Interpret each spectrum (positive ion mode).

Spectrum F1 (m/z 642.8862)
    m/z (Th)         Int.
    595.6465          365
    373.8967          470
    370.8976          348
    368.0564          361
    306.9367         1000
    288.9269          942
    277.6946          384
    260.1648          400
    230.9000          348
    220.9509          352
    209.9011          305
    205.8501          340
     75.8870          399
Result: Likely inorganic or metal-containing ion. Estimated probability 0.65. RT 13.7 min. CE 35.

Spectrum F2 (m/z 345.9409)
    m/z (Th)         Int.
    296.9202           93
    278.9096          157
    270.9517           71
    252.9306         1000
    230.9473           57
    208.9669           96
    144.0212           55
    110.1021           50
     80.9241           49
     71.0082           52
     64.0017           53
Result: Likely inorganic or metal-containing ion. Estimated probability 0.80. RT 16.2 min. CE 35.

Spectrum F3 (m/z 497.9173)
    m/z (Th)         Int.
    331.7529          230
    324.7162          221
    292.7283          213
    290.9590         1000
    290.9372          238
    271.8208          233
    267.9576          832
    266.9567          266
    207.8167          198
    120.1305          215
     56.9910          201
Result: Likely inorganic or metal-containing ion. Estimated probability 0.65. RT 17.4 min. CE 35.

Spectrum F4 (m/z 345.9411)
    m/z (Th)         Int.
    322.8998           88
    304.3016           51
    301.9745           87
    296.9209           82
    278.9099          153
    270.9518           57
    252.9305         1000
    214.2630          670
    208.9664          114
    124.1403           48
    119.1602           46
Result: Likely inorganic or metal-containing ion. Estimated probability 0.80. RT 18.4 min. CE 35.

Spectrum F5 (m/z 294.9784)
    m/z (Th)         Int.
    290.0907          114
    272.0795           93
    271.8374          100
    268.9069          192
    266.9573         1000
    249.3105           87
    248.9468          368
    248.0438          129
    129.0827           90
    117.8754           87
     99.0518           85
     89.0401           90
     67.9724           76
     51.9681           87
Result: Likely inorganic or metal-containing ion. Estimated probability 0.80. RT 19.5 min. CE 35.

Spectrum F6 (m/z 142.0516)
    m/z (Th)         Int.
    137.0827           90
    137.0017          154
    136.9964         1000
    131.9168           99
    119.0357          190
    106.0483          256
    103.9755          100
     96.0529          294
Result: No confident match or formula. RT 20.1 min. CE 35.

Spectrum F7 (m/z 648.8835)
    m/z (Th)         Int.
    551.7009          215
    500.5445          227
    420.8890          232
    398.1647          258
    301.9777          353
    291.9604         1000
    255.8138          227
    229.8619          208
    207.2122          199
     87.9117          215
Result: Likely inorganic or metal-containing ion. Estimated probability 0.65. RT 20.2 min. CE 35.

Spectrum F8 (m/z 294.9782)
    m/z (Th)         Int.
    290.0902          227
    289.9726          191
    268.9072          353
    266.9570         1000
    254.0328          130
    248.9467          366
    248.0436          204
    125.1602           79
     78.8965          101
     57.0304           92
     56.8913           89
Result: Likely inorganic or metal-containing ion. Estimated probability 0.80. RT 20.2 min. CE 35.

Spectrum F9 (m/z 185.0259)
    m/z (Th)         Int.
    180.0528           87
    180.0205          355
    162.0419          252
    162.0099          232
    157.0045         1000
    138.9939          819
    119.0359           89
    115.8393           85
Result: No annotation. RT 22.0 min. CE 35.

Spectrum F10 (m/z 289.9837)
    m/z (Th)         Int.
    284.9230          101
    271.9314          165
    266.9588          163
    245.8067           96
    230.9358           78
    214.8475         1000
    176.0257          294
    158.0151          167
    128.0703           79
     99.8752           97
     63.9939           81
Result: Likely inorganic or metal-containing ion. Estimated probability 0.65. RT 24.0 min. CE 35.

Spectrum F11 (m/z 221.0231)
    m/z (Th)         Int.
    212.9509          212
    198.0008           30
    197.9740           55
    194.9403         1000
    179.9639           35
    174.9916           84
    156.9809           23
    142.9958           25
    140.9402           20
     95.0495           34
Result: Likely inorganic or metal-containing ion. Estimated probability 0.80. RT 24.2 min. CE 35.

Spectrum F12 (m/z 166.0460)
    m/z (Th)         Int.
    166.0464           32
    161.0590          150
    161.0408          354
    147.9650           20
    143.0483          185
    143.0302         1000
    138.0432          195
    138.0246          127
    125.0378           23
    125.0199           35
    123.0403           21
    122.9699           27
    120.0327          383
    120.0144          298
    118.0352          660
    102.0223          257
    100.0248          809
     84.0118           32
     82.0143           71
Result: Reads as magnesium adduct ion (MgC5H8N3O2+). Estimated probability 0.85. RT 24.9 min. CE 35.

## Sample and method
Acquired on: Q Exactive
Study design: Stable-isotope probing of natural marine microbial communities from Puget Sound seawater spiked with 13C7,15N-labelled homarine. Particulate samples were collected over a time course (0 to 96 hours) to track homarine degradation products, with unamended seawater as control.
This injection: method: HILIC positive mode DDA; run type: blank
Study: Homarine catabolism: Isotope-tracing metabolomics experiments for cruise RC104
